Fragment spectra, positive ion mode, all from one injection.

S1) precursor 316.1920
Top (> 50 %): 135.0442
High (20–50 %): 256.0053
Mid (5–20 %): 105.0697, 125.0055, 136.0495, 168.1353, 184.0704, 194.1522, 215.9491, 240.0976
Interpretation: Tentative composition C19H26NO3+. Retention time: 426 s.
Fragment ions: m/z 105.0697 C8H9+ | m/z 135.0442 C8H7O2+ loss of C11H19NO

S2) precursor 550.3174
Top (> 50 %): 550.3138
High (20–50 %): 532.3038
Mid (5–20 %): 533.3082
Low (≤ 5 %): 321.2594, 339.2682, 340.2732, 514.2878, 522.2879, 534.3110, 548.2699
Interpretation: Tentative composition C31H45NNaO6+. Retention time: 431 s.
Fragment ions: m/z 321.2594 C24H33+ | m/z 532.3038 C31H43NNaO5+ loss of H2O | m/z 550.3138 C31H45NNaO6+ precursor

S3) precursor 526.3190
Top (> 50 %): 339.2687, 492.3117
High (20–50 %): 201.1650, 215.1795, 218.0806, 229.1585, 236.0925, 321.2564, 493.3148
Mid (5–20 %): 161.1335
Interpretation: Fragments with one fitting formula: 161.1335 C12H17+. Tentative formulas, best first: C24H49NO9P+, score 0.14. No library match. Retention time: 435 s.

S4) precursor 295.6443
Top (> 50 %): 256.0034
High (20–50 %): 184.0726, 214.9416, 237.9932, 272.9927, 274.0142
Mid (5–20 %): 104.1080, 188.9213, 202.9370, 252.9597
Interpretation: No confident formula. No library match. Retention time: 437 s.

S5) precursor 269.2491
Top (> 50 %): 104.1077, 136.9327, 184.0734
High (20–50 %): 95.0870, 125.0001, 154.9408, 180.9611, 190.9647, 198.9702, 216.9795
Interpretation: No confident formula. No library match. Retention time: 441 s.

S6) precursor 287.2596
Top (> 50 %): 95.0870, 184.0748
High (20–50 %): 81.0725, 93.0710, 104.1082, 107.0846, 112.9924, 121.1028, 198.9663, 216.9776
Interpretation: No confident formula. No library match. Retention time: 442 s.

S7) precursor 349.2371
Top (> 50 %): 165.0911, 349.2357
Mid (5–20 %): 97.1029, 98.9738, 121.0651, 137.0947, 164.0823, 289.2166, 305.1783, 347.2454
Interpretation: [M+H]+ of C21H32O4; best candidate, uncertain: 7'-Carboxy-alpha-chromanol, Cc1c(C)c2c(c(C)c1O)CCC(C)(CCCC(C)CCC(=O)O)O2. A better scan would help confirm this. Retention time: 443 s.
Chance of each structure for C21H32O4 [M+H]+: 0.54 7'-Carboxy-alpha-chromanol, Cc1c(C)c2c(c(C)c1O)CCC(C)(CCCC(C)CCC(=O)O)O2 | 0.46 not listed
Fragment ions: m/z 121.0651 C8H9O+ | m/z 164.0823 C10H12O2+• | m/z 165.0911 C10H13O2+ loss of C11H20O2 | m/z 289.2166 C19H29O2+ loss of C2H4O2 | m/z 349.2357 C21H33O4+ precursor

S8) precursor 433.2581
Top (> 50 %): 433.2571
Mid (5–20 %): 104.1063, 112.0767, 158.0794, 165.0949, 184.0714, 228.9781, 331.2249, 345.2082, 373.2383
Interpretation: Fragments with one fitting formula: 112.0767 C6H10NO+, 104.1063 C5H14NO+. No confident formula. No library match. Retention time: 446 s.

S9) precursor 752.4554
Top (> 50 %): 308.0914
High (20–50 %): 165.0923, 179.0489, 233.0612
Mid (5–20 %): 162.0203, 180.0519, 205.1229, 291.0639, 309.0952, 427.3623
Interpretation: Ion C39H66N3O9S+, likely [M+H]+ of C39H65N3O9S; structure open. Retention time: 447 s.
Fragment ions: m/z 205.1229 C13H17O2+ | m/z 427.3623 C26H51O2S+

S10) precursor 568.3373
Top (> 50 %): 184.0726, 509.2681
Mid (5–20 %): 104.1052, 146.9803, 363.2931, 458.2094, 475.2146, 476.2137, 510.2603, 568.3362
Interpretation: Tentative composition C28H52NNaO7P+. Class: Glycerophospholipids. A better scan would help confirm this. Retention time: 447 s.
Fragment ions: m/z 363.2931 C26H37N+• | m/z 510.2603 C24H42NNaO7P+ loss of C4H10 | m/z 568.3362 C28H52NNaO7P+ precursor

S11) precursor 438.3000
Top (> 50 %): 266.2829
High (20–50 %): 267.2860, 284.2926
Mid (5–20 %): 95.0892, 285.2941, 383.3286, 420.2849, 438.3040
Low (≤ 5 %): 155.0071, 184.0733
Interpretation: Tentatively the lipid LPE O-16:1 (C21H44NO6P, [M+H]+). A better scan would help confirm this. Retention time: 448 s.
Fragment ions: m/z 184.0733 C5H15NO4P+ | m/z 266.2829 C18H36N+ loss of C3H9O6P | m/z 420.2849 C21H43NO5P+ loss of H2O

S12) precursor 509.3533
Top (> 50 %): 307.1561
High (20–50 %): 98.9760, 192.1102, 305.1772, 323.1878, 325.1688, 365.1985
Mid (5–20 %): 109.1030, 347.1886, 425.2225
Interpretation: No confident formula. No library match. Retention time: 451 s.

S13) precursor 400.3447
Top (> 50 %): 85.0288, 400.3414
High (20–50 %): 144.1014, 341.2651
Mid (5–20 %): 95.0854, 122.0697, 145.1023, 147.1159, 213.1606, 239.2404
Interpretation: Ion formula C23H46NO4+; adduct and structure open. Class: Fatty Acyls. A better scan would help confirm this. Retention time: 451 s.
Fragment ions: m/z 85.0288 C4H5O2+ | m/z 95.0854 C7H11+ | m/z 144.1014 C7H14NO2+ | m/z 147.1159 C11H15+ | m/z 400.3414 C23H46NO4+ precursor

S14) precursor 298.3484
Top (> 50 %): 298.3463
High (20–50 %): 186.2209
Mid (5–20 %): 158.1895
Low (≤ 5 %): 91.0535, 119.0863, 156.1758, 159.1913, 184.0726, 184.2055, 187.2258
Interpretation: [M]+ of C20H44N; a weak lead is Octyl-decyl-dimethylammonium, CCCCCCCCCC[N+](C)(C)CCCCCCCC or something close to it. Class: Organonitrogen compounds. Retention time: 452 s.
Chance of each structure for C20H44N [M]+: 0.43 Octyl-decyl-dimethylammonium, CCCCCCCCCC[N+](C)(C)CCCCCCCC | 0.57 not listed
Fragment ions: m/z 156.1758 C10H22N+ loss of C10H22 | m/z 158.1895 C10H24N+ loss of C10H20 | m/z 184.2055 C12H26N+ loss of C8H18 | m/z 186.2209 C12H28N+ loss of C8H16 | m/z 298.3463 C20H44N+ precursor

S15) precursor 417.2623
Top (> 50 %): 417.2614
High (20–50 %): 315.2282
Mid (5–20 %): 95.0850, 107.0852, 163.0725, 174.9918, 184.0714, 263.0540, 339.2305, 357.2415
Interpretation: Tentative composition C23H38NaO5+. A better scan would help confirm this. Retention time: 452 s.
Fragment ions: m/z 95.0850 C7H11+ | m/z 107.0852 C8H11+ | m/z 163.0725 C8H12NaO2+ | m/z 315.2282 C19H32NaO2+ loss of C4H6O3 | m/z 417.2614 C23H38NaO5+ precursor

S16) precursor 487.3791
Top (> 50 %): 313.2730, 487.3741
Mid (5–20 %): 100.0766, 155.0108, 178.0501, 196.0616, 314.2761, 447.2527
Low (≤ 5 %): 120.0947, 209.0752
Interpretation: Ion C29H52NaO4+, likely [M+Na]+ of C29H52O4; structure open. Another ion of the same compound would help confirm this. Retention time: 455 s.
Fragment ions: m/z 313.2730 C19H37O3+ loss of C10H15NaO | m/z 487.3741 C29H52NaO4+ precursor

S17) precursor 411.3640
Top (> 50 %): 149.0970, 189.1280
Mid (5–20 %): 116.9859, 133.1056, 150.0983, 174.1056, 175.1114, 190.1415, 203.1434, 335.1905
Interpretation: Tentative composition C29H47O+. Another ion of the same compound would help confirm this. Retention time: 456 s.
Fragment ions: m/z 149.0970 C10H13O+ | m/z 175.1114 C12H15O+ | m/z 189.1280 C13H17O+ | m/z 203.1434 C14H19O+

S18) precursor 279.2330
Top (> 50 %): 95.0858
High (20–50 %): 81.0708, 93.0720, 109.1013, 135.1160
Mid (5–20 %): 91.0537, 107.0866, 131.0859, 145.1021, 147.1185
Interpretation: Likely the lipid FA 18:3 (C18H30O2, [M+H]+). Retention time: 457 s.
Fragment ions: m/z 81.0708 C6H9+ loss of C12H22O2 | m/z 91.0537 C7H7+ loss of C11H24O2 | m/z 95.0858 C7H11+ loss of C11H20O2 | m/z 107.0866 C8H11+ loss of C10H20O2 | m/z 109.1013 C8H13+ loss of C10H18O2 | m/z 131.0859 C10H11+ loss of C8H20O2 | m/z 135.1160 C10H15+ loss of C8H16O2 | m/z 145.1021 C11H13+ loss of C7H18O2

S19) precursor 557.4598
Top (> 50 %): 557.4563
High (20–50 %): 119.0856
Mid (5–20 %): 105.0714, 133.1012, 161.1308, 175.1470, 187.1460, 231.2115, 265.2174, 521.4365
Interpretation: Tentative composition C36H61O4+. Retention time: 459 s.
Fragment ions: m/z 119.0856 C9H11+ | m/z 133.1012 C10H13+ | m/z 231.2115 C17H27+ | m/z 265.2174 C17H29O2+ | m/z 521.4365 C36H57O2+ loss of 2 H2O | m/z 557.4563 C36H61O4+ precursor

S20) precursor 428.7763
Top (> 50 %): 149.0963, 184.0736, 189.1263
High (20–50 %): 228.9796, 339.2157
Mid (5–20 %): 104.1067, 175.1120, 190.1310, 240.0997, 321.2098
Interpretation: Fragments with one fitting formula: 104.1067 C5H14NO+. No confident formula. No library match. Retention time: 460 s.

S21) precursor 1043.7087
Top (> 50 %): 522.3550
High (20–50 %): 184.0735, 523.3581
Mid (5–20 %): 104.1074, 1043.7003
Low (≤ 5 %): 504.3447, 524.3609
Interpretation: Ion formula C52H105N2O14P2+; adduct and structure open. Much of the strong signal is not assigned to this ion. Retention time: 462 s.

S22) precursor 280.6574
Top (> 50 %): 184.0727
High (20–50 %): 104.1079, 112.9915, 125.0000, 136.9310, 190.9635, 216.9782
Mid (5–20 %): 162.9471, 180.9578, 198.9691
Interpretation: Reads as inorganic or metal-containing ion. A better scan would help confirm this. Retention time: 462 s.

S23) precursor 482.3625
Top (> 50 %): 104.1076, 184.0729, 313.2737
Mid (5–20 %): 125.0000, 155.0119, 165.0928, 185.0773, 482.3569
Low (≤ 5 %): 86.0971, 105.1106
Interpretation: Tentatively the lipid PC O-16:0 (C24H52NO6P, [M+H]+). Retention time: 463 s.
Fragment ions: m/z 86.0971 C5H12N+ | m/z 104.1076 C5H14NO+ | m/z 125.0000 C2H6O4P+ | m/z 184.0729 C5H15NO4P+ | m/z 313.2737 C19H37O3+ loss of C5H16NO3P | m/z 482.3569 C24H53NO6P+ precursor

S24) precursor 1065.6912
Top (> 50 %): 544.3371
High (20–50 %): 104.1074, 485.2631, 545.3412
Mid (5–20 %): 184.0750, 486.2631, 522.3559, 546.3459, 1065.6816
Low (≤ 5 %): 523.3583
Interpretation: Ion formula C52H104N2NaO14P2+; adduct and structure open. Much of the strong signal is not assigned to this ion. Retention time: 463 s.

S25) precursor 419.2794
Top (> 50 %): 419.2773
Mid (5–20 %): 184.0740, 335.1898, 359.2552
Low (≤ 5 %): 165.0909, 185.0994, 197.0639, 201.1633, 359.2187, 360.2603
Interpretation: Precursor loses C2H4O2 to 359.2552. No confident formula. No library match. Retention time: 471 s.

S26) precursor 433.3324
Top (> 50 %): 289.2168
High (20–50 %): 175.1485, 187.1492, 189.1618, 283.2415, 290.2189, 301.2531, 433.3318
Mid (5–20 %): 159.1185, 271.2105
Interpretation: Ion C27H45O4+, likely [M+H]+ of C27H44O4; structure open. A better scan would help confirm this. Retention time: 471 s.
Chance of each structure for C27H44O4 [M+H]+: 0.28 Gitogenin, CC1CCC2(OC1)OC1CC3C4CCC5CC(O)C(O)CC5(C)C4CCC3(C)C1C2C | 0.05 Rockogenin, CC1CCC2(OC1)OC1CC3C4CCC5CC(O)CCC5(C)C4CC(O)C3(C)C1C2C | 0.04 Chlorogenin, CC1CCC2(OC1)OC1CC3C4CC(O)C5CC(O)CCC5(C)C4CCC3(C)C1C2C | 0.03 5beta-spirostan-1beta,3alpha-diol, CC1CCC2(OC1)OC1CC3C4CCC5CC(O)CC(O)C5(C)C4CCC3(C)C1C2C | 0.60 not listed
Fragment ions: m/z 175.1485 C13H19+ | m/z 187.1492 C14H19+ | m/z 283.2415 C21H31+ loss of C6H14O4 | m/z 289.2168 C19H29O2+ loss of C8H16O2 | m/z 301.2531 C21H33O+ loss of C6H12O3 | m/z 433.3318 C27H45O4+ precursor

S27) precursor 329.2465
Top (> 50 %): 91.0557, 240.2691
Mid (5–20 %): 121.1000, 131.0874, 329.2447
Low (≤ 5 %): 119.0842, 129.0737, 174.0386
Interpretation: Tentative composition C20H34NaO2+. Another ion of the same compound would help confirm this. Much of the strong signal is not assigned to this ion. Retention time: 480 s.

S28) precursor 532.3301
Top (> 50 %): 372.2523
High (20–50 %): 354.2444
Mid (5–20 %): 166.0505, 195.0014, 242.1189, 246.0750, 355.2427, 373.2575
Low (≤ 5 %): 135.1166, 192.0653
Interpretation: Tentative composition C28H47NNaO7+. A better scan would help confirm this. Retention time: 486 s.
Fragment ions: m/z 135.1166 C10H15+ | m/z 166.0505 C8H8NO3+ | m/z 192.0653 C10H10NO3+ | m/z 242.1189 C15H16NO2+

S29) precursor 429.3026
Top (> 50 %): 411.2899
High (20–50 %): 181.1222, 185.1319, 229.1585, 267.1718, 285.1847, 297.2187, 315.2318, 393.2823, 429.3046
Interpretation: Ion formula C27H41O4+; adduct and structure open. A better scan would help confirm this. Retention time: 487 s.
Fragment ions: m/z 181.1222 C11H17O2+ | m/z 185.1319 C14H17+ | m/z 229.1585 C16H21O+ | m/z 285.1847 C19H25O2+ loss of C8H16O2 | m/z 315.2318 C21H31O2+ loss of C6H10O2 | m/z 411.2899 C27H39O3+ loss of H2O | m/z 429.3046 C27H41O4+ precursor

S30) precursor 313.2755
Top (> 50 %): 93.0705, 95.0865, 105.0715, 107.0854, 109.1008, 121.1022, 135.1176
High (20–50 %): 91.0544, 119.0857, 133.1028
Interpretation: Ion C19H37O3+, likely [M+H]+ of C19H36O3; structure open. Retention time: 490 s.
Fragment ions: m/z 91.0544 C7H7+ | m/z 93.0705 C7H9+ | m/z 95.0865 C7H11+ | m/z 107.0854 C8H11+ | m/z 109.1008 C8H13+ | m/z 119.0857 C9H11+ loss of C10H26O3 | m/z 121.1022 C9H13+ loss of C10H24O3 | m/z 135.1176 C10H15+ loss of C9H22O3

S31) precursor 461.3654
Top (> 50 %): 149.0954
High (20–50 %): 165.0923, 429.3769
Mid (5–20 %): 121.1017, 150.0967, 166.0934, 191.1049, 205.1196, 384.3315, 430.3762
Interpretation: Tentative composition C29H49O4+. A better scan would help confirm this. Retention time: 495 s.

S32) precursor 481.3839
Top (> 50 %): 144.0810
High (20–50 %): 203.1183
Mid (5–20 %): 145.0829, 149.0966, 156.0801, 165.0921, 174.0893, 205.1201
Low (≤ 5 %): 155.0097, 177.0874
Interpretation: Tentative composition C31H49N2O2+. Retention time: 496 s.
Fragment ions: m/z 144.0810 C10H10N+ | m/z 149.0966 C10H13O+ | m/z 156.0801 C11H10N+ | m/z 165.0921 C10H13O2+ | m/z 203.1183 C12H15N2O+

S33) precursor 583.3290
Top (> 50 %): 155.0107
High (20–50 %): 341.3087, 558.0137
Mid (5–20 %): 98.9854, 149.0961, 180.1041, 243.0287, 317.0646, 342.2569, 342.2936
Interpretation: Likely the lipid LPI 18:0 (C27H53O12P, [M+H-H2O]+). A better scan would help confirm this. Retention time: 497 s.
Fragment ions: m/z 149.0961 C10H13O+ | m/z 155.0107 C3H8O5P+ | m/z 243.0287 C13H7O5+

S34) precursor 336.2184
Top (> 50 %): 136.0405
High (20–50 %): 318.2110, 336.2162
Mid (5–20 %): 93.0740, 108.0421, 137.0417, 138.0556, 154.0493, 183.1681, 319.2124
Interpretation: [M+H]+ of C19H29NO4; a weak lead is 5-(dodecanoylamino)-2-hydroxybenzoic acid, CCCCCCCCCCCC(=O)Nc1ccc(O)c(C(=O)O)c1 or something close to it. A better scan would help confirm this. Retention time: 504 s.
Chance of each structure for C19H29NO4 [M+H]+: 0.65 5-(dodecanoylamino)-2-hydroxybenzoic acid, CCCCCCCCCCCC(=O)Nc1ccc(O)c(C(=O)O)c1 | 0.35 not listed
Fragment ions: m/z 136.0405 C7H6NO2+ | m/z 138.0556 C7H8NO2+ loss of C12H22O2 | m/z 154.0493 C7H8NO3+ loss of C12H22O | m/z 336.2162 C19H30NO4+ precursor

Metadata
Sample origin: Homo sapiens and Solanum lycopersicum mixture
Mass spectrometer: maXis
Serum percent: 50
Material: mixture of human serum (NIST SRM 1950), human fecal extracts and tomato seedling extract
Extract: 70/30 methanol/water, SPE Oasis HLB
Project: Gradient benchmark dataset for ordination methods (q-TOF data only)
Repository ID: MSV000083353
